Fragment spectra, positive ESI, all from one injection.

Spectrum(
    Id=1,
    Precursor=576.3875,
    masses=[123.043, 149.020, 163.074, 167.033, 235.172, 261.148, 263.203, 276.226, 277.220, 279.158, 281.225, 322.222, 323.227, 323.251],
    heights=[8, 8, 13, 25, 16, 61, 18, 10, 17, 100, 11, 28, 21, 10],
    assignment=["", "", "C10H11O2+", "C8H7O4+", "", "C16H21O3+", "", "", "", "C16H23O4+", "", "C15H32NO6+", "", ""]
)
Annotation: Best ion formula, uncertain: C33H54NO7+. Estimated probability 0.64. RT 8.1 min.

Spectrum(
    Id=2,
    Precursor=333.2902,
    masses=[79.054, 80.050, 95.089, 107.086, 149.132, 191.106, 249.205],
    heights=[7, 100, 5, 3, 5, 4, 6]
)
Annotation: Formula candidates: C21H37N2O+ 0.86. The first would be C21H36N2O as [M+H]+. If C21H37N2O+: main product ions: 149.132 C11H17+, 80.050 C5H6N+, 79.054 C6H7+. RT 8.2 min.

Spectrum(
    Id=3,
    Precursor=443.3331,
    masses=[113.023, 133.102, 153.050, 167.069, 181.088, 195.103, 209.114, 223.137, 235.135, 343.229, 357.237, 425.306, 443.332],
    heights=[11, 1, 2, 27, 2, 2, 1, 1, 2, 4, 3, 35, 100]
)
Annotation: Ion formula C23H48NaO6+; adduct and structure open. Another ion of the same compound would help confirm this. RT 8.3 min.

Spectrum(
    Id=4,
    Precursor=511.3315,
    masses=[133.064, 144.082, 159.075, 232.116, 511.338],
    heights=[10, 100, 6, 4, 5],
    assignment=["C9H9O+", "C10H10N+", "", "", "C34H43N2O2+ (precursor)"]
)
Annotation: Best ion formula, uncertain: C34H43N2O2+. Estimated probability 0.51. RT 8.3 min.
Candidates for C34H42N2O2 [M+H]+, with the chance of each: chaetoglobosin-510, CCC1C(C)=CC2C=CCC(C)C=C(C)CCC=CC(=O)C23C(O)=NC(C(C)c2c[nH]c4ccccc24)C13: 0.14; none of these: 0.86

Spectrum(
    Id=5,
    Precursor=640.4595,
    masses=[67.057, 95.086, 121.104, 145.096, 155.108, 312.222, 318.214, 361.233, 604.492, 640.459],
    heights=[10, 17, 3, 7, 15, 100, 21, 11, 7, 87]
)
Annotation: Small ions: 155.108 C9H15O2+, 145.096 C6H13N2O2+, 95.086 C7H11+. RT 8.4 min.

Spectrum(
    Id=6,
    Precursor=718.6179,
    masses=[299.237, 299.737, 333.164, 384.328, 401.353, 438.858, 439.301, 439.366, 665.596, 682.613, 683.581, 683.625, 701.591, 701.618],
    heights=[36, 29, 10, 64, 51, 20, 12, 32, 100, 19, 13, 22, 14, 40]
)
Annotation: Losses from the precursor: NH3 to 701.591, H2O + NH3 to 683.581. RT 8.4 min.

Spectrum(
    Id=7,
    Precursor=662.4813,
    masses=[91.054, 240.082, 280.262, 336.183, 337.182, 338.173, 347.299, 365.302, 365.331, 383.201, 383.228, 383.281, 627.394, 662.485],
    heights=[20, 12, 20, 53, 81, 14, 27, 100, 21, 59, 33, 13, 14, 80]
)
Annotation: Small ions: 91.054 C7H7+. RT 8.5 min.

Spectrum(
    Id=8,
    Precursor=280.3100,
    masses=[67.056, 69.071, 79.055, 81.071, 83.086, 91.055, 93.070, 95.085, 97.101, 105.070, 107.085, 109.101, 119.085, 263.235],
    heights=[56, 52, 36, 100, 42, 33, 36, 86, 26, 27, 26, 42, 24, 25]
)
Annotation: Small ions: 79.055 C6H7+, 69.071 C5H9+. RT 8.5 min.

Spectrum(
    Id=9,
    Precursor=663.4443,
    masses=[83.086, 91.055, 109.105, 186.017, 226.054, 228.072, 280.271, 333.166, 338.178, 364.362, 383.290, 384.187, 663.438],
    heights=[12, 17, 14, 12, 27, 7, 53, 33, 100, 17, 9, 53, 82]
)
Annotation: Small ions: 91.055 C7H7+, 83.086 C6H11+. RT 8.5 min.

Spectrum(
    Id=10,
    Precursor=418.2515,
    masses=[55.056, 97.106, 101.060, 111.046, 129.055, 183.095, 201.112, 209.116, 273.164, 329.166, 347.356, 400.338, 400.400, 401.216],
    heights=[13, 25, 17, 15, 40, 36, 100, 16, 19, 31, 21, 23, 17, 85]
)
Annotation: Small ions: 129.055 C6H9O3+, 101.060 C5H9O2+. RT 8.6 min.

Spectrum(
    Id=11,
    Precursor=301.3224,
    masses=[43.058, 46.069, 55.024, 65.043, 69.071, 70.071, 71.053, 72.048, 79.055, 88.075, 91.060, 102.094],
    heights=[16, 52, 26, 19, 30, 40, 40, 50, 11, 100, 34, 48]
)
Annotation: Small ions: 88.075 C4H10NO+, 69.071 C5H9+. RT 8.7 min.

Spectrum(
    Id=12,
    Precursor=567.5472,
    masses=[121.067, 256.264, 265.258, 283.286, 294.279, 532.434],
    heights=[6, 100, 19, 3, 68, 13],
    assignment=["", "C16H34NO+", "", "", "C19H36NO+", ""]
)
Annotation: A weak lead: Cer 35:2;O2, C35H67NO3, [M+NH4]+. Estimated probability 0.63. RT 8.7 min.

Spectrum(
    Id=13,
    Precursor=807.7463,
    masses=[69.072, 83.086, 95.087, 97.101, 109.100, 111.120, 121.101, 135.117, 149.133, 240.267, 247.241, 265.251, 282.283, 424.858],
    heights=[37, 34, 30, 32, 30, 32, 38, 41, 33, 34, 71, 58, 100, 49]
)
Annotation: Small ions: 149.133 C11H17+, 135.117 C10H15+, 121.101 C9H13+, 97.101 C7H13+, 83.086 C6H11+. RT 8.7 min.

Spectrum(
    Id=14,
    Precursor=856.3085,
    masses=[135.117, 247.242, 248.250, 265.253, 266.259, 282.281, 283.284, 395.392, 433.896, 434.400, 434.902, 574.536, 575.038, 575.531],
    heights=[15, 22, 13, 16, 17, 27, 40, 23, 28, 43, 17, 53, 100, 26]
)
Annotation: Small ions: 135.117 C10H15+. RT 8.8 min.

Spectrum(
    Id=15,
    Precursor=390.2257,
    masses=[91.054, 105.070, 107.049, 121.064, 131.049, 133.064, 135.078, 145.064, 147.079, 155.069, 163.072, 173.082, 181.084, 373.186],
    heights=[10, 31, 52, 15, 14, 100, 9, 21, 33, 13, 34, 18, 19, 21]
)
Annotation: Small ions: 105.070 C8H9+, 91.054 C7H7+. RT 9.0 min.

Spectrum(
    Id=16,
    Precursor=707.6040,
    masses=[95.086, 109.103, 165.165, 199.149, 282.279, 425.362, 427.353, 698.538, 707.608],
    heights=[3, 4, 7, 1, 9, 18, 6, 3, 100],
    assignment=["C7H11+", "", "", "C15H19+", "C18H36NO+", "C27H48NNaO+•", "C27H48NaO2+", "", "C44H80N2NaO3+ (precursor)"]
)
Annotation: Likely formula C44H80N2O3 ([M+Na]+, ion C44H80N2NaO3+). Another ion of the same compound would help confirm this. Estimated probability 0.79. RT 9.0 min.

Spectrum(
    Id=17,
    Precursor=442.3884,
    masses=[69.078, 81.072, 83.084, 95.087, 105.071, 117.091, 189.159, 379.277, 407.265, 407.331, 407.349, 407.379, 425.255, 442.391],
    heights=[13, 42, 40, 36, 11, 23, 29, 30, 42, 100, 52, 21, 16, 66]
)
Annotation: Small ions: 105.071 C8H9+, 83.084 C6H11+. RT 9.0 min.

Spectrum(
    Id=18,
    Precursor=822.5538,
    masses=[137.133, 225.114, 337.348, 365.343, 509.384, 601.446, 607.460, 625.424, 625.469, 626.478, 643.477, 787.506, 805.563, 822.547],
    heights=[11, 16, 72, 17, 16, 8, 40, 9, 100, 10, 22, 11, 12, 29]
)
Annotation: Small ions: 137.133 C10H17+. RT 9.1 min.

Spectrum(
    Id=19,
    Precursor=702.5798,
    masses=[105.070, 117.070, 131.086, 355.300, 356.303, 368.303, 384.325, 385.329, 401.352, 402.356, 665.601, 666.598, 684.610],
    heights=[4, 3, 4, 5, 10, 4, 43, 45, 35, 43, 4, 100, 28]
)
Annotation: Ion formula C42H81KNO4+; adduct and structure open. Another ion of the same compound would help confirm this. RT 9.2 min.

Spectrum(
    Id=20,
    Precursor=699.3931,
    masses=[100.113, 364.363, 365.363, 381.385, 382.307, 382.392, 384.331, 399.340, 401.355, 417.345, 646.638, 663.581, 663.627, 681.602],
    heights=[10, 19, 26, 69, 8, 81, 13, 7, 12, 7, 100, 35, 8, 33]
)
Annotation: Small ions: 100.113 C6H14N+. RT 9.2 min.

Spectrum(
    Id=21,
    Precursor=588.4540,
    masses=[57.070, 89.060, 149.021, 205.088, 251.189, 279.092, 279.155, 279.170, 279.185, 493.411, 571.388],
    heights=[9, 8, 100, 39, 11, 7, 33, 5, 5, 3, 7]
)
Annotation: Small ions: 89.060 C4H9O2+, 57.070 C4H9+. RT 9.4 min.

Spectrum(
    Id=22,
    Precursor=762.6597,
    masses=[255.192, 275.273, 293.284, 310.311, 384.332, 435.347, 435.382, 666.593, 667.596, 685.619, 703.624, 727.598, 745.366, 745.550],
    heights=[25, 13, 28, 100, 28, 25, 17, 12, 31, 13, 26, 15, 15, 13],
    assignment=["", "C20H35+", "C20H37O+", "C20H40NO+", "", "C27H47O4+", "C28H51O3+", "C45H78O3+•", "", "", "C45H83O5+", "", "", ""]
)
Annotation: Best ion formula, uncertain: C47H88NO6+. Estimated probability 0.66. RT 9.5 min.

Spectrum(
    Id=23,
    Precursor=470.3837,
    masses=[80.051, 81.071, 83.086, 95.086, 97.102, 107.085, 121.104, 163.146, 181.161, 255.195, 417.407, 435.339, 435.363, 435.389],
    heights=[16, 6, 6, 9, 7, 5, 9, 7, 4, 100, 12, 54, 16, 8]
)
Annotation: Small ions: 97.102 C7H13+, 95.086 C7H11+, 83.086 C6H11+. RT 9.5 min.

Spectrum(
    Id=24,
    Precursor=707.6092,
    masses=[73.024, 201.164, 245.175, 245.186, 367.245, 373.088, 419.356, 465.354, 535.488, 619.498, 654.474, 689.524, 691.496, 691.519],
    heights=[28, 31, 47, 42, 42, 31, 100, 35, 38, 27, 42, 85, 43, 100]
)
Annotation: Best ion formula, uncertain: C44H80N2NaO3+. Another ion of the same compound would help confirm this. RT 9.5 min.

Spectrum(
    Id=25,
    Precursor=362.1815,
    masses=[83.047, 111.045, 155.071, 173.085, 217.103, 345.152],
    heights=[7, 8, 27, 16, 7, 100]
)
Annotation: Small ions: 155.071 C8H11O3+, 111.045 C6H7O2+. RT 9.6 min.

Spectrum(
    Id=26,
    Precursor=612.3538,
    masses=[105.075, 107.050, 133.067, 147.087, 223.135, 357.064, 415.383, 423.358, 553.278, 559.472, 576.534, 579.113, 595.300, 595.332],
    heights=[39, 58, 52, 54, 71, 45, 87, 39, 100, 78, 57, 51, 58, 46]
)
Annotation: Losses from the precursor: C3H9N to 553.278. Small ions: 107.050 C7H7O+. RT 9.6 min.

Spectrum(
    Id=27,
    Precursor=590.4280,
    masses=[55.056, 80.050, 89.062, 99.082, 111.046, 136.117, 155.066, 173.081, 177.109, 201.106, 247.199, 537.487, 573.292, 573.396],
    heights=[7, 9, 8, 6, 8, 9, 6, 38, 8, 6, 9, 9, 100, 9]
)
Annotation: Small ions: 99.082 C6H11O+, 80.050 C5H6N+. RT 9.7 min.

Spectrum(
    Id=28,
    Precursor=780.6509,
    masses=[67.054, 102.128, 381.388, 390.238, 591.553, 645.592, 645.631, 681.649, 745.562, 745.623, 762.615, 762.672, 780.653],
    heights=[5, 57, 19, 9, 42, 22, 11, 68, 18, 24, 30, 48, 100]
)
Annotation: Small ions: 102.128 C6H16N+, 67.054 C5H7+. RT 9.7 min.

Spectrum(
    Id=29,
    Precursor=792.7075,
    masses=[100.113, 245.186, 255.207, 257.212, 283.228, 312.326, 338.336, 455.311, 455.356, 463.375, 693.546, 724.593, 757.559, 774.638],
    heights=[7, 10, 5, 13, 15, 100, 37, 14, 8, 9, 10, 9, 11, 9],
    assignment=["", "", "", "C15H29O3+", "C17H31O3+", "C20H42NO+", "", "", "", "", "", "", "", ""]
)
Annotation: Best ion formula, uncertain: C49H94NO6+. Estimated probability 0.81. RT 9.8 min.

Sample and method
Source given for the study: unidentified soil organisms
MS platform: TripleTOF 5600
Sample: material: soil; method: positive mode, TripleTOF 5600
Dataset: Nitrogen deposition soil samples
